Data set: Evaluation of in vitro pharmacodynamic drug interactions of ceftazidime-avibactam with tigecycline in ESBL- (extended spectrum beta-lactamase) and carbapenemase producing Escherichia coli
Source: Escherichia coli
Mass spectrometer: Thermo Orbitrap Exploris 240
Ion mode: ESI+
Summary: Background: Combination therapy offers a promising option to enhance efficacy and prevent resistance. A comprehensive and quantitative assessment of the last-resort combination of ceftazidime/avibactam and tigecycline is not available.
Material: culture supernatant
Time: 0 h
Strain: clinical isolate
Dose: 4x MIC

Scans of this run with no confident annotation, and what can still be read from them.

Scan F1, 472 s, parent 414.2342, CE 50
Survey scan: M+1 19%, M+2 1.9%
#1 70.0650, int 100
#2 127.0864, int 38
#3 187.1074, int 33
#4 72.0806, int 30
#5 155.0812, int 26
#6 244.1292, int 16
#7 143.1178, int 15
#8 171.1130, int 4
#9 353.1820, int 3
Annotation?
Tentatively CC(N)C(=O)NC(C(=O)NCC(=O)N1CCCC1C(=O)NC(C)C(=O)O)C(C)C or a related isomer (C18H31N5O6, [M+H]+). Class: Polypeptides.
Peak formulas, by exact mass: 70.0650 C4H8N+; 72.0806 C4H10N+; 127.0864 C6H11N2O+; 143.1178 C7H15N2O+; 155.0812 C7H11N2O2+; 187.1074 C8H15N2O3+; 244.1292 C10H18N3O4+
Chance of each structure for C18H31N5O6 [M+H]+: CC(N)C(=O)NC(C(=O)NCC(=O)N1CCCC1C(=O)NC(C)C(=O)O)C(C)C, p=39%; CC(NC(=O)C1CCCN1C(=O)CNC(=O)C(C)NC(=O)C(N)C(C)C)C(=O)O (in silico), p=3%; something else, p=58%

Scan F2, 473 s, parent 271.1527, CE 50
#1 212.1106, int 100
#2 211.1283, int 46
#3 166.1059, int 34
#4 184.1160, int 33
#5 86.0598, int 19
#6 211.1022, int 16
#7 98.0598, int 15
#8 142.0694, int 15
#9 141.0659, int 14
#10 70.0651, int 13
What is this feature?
Small ions: 98.0598 C5H8NO+, 86.0598 C4H8NO+, 70.0651 C4H8N+. Formula: undetermined. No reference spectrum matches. The spectrum may be mixed.

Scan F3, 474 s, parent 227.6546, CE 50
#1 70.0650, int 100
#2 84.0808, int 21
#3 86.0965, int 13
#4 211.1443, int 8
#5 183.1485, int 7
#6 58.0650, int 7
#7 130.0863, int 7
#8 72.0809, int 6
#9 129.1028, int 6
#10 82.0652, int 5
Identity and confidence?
Formula: undetermined. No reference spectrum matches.

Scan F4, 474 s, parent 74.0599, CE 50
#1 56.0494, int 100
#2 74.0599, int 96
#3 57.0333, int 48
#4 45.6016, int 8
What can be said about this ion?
Ion C3H8NO+, likely [M+H]+ of C3H7NO; structure open.
Peak formulas, by exact mass: 56.0494 C3H6N+ loss of H2O; 57.0333 C3H5O+ loss of NH3; 74.0599 C3H8NO+ precursor
Chance of each structure for C3H7NO [M+H]+: Aminoacetone, CC(=O)CN, p=39%; Propanamide, CCC(N)=O, p=9%; 2-aminoprop-2-en-1-ol, C=C(N)CO, p=3%; something else, p=49%

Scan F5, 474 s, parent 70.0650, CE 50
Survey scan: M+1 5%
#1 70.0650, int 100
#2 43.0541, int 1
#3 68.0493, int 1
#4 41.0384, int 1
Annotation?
Composition C4H8N+; not identified further. May be an in-source fragment.
Peak formulas, by exact mass: 41.0384 C3H5+ loss of CH3N; 43.0541 C3H7+ loss of HCN; 70.0650 C4H8N+ precursor

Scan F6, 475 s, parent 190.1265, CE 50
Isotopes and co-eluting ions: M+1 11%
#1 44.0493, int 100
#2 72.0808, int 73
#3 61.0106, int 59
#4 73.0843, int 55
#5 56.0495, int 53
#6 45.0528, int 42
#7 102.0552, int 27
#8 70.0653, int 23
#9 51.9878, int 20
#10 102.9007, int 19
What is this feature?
Composition C8H17N2O3+; not identified further. The selected precursor is its M+1 isotope peak.

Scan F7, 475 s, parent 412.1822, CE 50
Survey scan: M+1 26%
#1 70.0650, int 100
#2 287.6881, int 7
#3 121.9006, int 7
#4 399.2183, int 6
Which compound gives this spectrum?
Ion C17H26N5O7+, likely [M+H]+ of C17H25N5O7; structure open. Class: Polypeptides. A better scan would help confirm this.
Peak formulas, by exact mass: 70.0650 C4H8N+
Chance of each structure for C17H25N5O7 [M+H]+: CC(NC(=O)C1CCCN1C(=O)CNC(=O)C1CCC(=O)N1)C(=O)NCC(=O)O (in silico), p=20%; something else, p=80%

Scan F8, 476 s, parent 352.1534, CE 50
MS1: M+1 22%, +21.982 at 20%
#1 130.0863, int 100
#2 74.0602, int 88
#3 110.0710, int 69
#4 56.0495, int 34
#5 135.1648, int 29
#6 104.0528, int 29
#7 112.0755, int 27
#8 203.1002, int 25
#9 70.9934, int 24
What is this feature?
Ion C13H26N3O6S+, likely [M+H]+ of C13H25N3O6S; structure open. A better scan would help confirm this.
Peak formulas, by exact mass: 56.0495 C3H6N+; 74.0602 C3H8NO+; 104.0528 C4H10NS+; 110.0710 C5H8N3+; 112.0755 C6H10NO+; 130.0863 C6H12NO2+
Chance of each structure for C13H25N3O6S [M+H]+: Thr-Thr-Met, CSCCC(NC(=O)C(NC(=O)C(N)C(C)O)C(C)O)C(=O)O, p=47%; something else, p=53%

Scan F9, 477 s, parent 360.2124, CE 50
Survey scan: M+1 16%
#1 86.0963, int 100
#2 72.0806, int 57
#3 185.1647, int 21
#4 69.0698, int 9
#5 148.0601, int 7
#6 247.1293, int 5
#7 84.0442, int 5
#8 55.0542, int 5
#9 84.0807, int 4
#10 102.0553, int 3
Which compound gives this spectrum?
Tentatively Ile-Val-Glu, CCC(C)C(N)C(=O)NC(C(=O)NC(CCC(=O)O)C(=O)O)C(C)C or a related isomer (C16H29N3O6, [M+H]+). Class: Polypeptides.
Peak formulas, by exact mass: 55.0542 C4H7+; 69.0698 C5H9+; 72.0806 C4H10N+; 84.0442 C4H6NO+; 86.0963 C5H12N+; 148.0601 C5H10NO4+; 185.1647 C10H21N2O+; 247.1293 C10H19N2O5+
Chance of each structure for C16H29N3O6 [M+H]+: Ile-Val-Glu, CCC(C)C(N)C(=O)NC(C(=O)NC(CCC(=O)O)C(=O)O)C(C)C, p=30%; Leu-Val-Glu, CC(C)CC(N)C(=O)NC(C(=O)NC(CCC(=O)O)C(=O)O)C(C)C, p=6%; Val-Ile-Glu, CCC(C)C(NC(=O)C(N)C(C)C)C(=O)NC(CCC(=O)O)C(=O)O, p=4%; something else, p=60%

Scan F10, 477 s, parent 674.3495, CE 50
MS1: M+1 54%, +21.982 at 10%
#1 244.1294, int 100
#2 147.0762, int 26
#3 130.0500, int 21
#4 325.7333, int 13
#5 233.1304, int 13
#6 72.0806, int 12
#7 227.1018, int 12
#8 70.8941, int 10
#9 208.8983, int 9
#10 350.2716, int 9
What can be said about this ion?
Tentatively CC(N)C(=O)NC(C(=O)N1CCCC1C(=O)NC(Cc1ccc(O)cc1)C(=O)N1CCCC1C(=O)NC(CCC(N)=O)C(=O)O)C(C)C or a related isomer (C32H47N7O9, [M+H]+).
Peak formulas, by exact mass: 72.0806 C4H10N+; 130.0500 C5H8NO3+; 147.0762 C5H11N2O3+; 227.1018 C10H15N2O4+
Chance of each structure for C32H47N7O9 [M+H]+: CC(N)C(=O)NC(C(=O)N1CCCC1C(=O)NC(Cc1ccc(O)cc1)C(=O)N1CCCC1C(=O)NC(CCC(N)=O)C(=O)O)C(C)C, p=30%; something else, p=70%

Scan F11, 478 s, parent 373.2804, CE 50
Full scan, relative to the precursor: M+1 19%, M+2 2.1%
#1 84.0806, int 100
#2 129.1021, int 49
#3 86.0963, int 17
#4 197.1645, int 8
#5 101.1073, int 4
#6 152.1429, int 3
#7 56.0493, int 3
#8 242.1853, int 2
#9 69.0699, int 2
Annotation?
Tentatively Leu-Lys-Leu, CC(C)CC(N)C(=O)NC(CCCCN)C(=O)NC(CC(C)C)C(=O)O or a related isomer (C18H36N4O4, [M+H]+). Class: Polypeptides.
Peak formulas, by exact mass: 84.0806 C5H10N+; 86.0963 C5H12N+; 129.1021 C6H13N2O+; 197.1645 C11H21N2O+

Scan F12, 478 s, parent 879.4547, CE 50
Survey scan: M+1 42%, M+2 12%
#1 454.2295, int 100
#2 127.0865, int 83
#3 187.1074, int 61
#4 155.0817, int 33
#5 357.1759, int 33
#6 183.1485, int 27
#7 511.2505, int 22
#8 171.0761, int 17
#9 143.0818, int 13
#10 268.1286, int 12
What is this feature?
Ion formula probably C39H63N10O13+.
Peak formulas, by exact mass: 127.0865 C6H11N2O+; 143.0818 C6H11N2O2+; 155.0817 C7H11N2O2+; 171.0761 C7H11N2O3+; 183.1485 C10H19N2O+; 187.1074 C8H15N2O3+; 268.1286 C12H18N3O4+

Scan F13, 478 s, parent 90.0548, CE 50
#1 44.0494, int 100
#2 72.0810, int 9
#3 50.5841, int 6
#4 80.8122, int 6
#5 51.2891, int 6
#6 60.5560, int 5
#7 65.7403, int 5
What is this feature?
[M+H]+ of C3H7NO2; best candidate, uncertain: Alanine, CC(N)C(=O)O. Class: Carboxylic acids and derivatives.
Peak formulas, by exact mass: 44.0494 C2H6N+ loss of CH2O2
Chance of each structure for C3H7NO2 [M+H]+: Alanine, CC(N)C(=O)O, p=51%; Sarcosine, CNCC(=O)O, p=13%; something else, p=36%

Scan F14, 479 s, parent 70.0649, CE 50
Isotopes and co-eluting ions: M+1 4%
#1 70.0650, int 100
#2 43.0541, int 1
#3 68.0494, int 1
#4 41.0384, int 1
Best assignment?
Composition C4H8N+; not identified further. May be an in-source fragment.
Peak formulas, by exact mass: 41.0384 C3H5+ loss of CH3N; 43.0541 C3H7+ loss of HCN; 70.0650 C4H8N+ precursor

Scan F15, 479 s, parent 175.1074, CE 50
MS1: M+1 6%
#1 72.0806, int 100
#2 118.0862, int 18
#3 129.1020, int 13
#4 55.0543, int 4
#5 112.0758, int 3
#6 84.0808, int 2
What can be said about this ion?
Tentatively Gly-Val, CC(C)C(NC(=O)CN)C(=O)O or a related isomer (C7H14N2O3, [M+H]+). Class: Carboxylic acids and derivatives.
Peak formulas, by exact mass: 55.0543 C4H7+; 72.0806 C4H10N+; 118.0862 C5H12NO2+ loss of C2H3NO; 129.1020 C6H13N2O+ loss of CH2O2
Chance of each structure for C7H14N2O3 [M+H]+: Gly-Val, CC(C)C(NC(=O)CN)C(=O)O, p=57%; Glycylnorvaline, CCCC(NC(=O)CN)C(=O)O, p=4%; something else, p=39%
